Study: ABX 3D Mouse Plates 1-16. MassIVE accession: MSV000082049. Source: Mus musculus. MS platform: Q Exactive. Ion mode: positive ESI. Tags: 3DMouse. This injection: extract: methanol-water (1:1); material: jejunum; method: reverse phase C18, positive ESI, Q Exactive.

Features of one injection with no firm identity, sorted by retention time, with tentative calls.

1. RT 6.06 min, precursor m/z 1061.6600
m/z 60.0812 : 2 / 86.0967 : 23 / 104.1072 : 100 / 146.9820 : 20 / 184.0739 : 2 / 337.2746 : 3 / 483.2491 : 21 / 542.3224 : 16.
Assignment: Best ion formula, uncertain: C52H100N2NaO14P2+. Estimated probability 0.58.
Fragment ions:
  86.0967 C5H12N+
  104.1072 C5H14NO+
  146.9820 C2H5NaO4P+

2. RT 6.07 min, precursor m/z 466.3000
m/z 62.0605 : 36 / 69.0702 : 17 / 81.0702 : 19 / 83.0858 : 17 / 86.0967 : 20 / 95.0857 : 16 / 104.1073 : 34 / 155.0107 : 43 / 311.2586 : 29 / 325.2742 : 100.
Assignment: Small ions: 104.1073 C5H14NO+, 95.0857 C7H11+, 86.0967 C5H12N+, 83.0858 C6H11+, 81.0702 C6H9+, 69.0702 C5H9+, 62.0605 C2H8NO+. Often a marker: 104.1073 (choline); isomers are possible. No confident formula. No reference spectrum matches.

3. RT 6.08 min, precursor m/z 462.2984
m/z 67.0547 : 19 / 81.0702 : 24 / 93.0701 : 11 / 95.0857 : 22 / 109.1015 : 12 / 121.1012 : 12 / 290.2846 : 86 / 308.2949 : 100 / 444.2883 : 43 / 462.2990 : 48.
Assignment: Probably LPE O-18:3, C23H44NO6P, as [M+H]+. Estimated probability 0.85.
Fragment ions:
  67.0547 C5H7+
  81.0702 C6H9+
  93.0701 C7H9+
  95.0857 C7H11+
  109.1015 C8H13+
  121.1012 C9H13+
  290.2846 C20H36N+ loss of C3H9O6P
  308.2949 C20H38NO+ loss of C3H7O5P
  444.2883 C23H43NO5P+ loss of H2O
  462.2990 C23H45NO6P+ precursor

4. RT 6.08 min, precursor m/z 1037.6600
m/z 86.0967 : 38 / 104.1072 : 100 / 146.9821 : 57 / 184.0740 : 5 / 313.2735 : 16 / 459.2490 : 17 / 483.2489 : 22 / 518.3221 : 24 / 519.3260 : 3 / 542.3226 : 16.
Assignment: Tentatively the lipid LPC 17:1 (C25H50NO7P, [2M+Na]+). Another ion of the same compound would help confirm this. Estimated probability 0.67.
Fragment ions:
  86.0967 C5H12N+
  104.1072 C5H14NO+
  146.9821 C2H5NaO4P+
  518.3221 C24H50NNaO7P+

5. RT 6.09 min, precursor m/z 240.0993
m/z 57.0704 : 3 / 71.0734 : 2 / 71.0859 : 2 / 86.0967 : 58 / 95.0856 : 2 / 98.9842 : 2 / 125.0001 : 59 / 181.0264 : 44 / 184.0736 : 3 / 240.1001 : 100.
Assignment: [M]+ of C8H19NO5P; a weak lead is C[N+](C)(C)CCOP(=O)(O)OCCC=O or something close to it. Likely class: Organic phosphoric acids and derivatives. Estimated probability 0.50.
Chance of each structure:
  Glycero-3-phosphocholine, C[N+](C)(C)CCOP(=O)([O-])OCC(O)CO as [M+H-H2O]+ 0.30
  C[N+](C)(C)CCOP(=O)(O)OCCC=O as [M]+ 0.21
  C[N+](C)(C)CCOP(=O)([O-])OCC1CO1 as [M+H]+ 0.06
  2-oxopropyl 2-(trimethylazaniumyl)ethyl phosphate, CC(=O)COP(=O)([O-])OCC[N+](C)(C)C as [M]+ 0.06
  not listed 0.37
Fragment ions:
  57.0704 C4H9+ loss of C4H10NO5P
  71.0859 C5H11+ loss of C3H8NO5P
  86.0967 C5H12N+ loss of C3H7O5P
  125.0001 C2H6O4P+ loss of C6H13NO
  181.0264 C5H10O5P+ loss of C3H9N
  184.0736 C5H15NO4P+ loss of C3H4O
  240.1001 C8H19NO5P+ precursor

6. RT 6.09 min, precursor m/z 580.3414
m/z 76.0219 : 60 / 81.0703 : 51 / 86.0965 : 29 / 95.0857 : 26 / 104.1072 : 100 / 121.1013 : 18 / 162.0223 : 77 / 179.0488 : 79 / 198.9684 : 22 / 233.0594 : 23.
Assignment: [M+H]+ of C30H49N3O6S; a weak lead is CC(C)=CCCC(C)=CCCC(C)=CCCC(C)=CCSCC(NC(=O)CCC(N)C(=O)O)C(=O)NCC(=O)O or something close to it. Estimated probability 0.53.
Chance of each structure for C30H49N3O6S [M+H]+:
  CC(C)=CCCC(C)=CCCC(C)=CCCC(C)=CCSCC(NC(=O)CCC(N)C(=O)O)C(=O)NCC(=O)O 0.53
  CC(C)=CCCC(C)=CCCC(C)=CCCC(C)=CCNC(CCC(=O)NC(CS)C(=O)NCC(=O)O)C(=O)O 0.08
  not listed 0.39
Fragment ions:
  76.0219 C2H6NS+
  81.0703 C6H9+
  86.0965 C5H12N+
  95.0857 C7H11+
  104.1072 C5H14NO+
  121.1013 C9H13+
  162.0223 C5H8NO3S+

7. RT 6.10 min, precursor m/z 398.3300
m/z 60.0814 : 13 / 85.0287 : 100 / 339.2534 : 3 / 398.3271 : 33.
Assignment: Small ions: 85.0287 C4H5O2+, 60.0814 C3H10N+. Often a marker: 85.0287 (the acylcarnitine marker); isomers are possible. No confident formula. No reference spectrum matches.

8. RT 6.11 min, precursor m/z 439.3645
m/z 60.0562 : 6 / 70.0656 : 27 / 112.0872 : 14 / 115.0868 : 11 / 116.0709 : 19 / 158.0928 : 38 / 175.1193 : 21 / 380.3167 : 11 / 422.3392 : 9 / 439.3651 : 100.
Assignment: Tentatively the lipid FA 18:1 amide of arginine (C24H46N4O3, [M+H]+). Estimated probability 0.53.
Fragment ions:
  70.0656 C4H8N+
  112.0872 C5H10N3+
  115.0868 C5H11N2O+
  116.0709 C5H10NO2+
  158.0928 C6H12N3O2+
  175.1193 C6H15N4O2+
  380.3167 C23H42NO3+ loss of CH5N3
  422.3392 C24H44N3O3+ loss of NH3
  439.3651 C24H47N4O3+ precursor
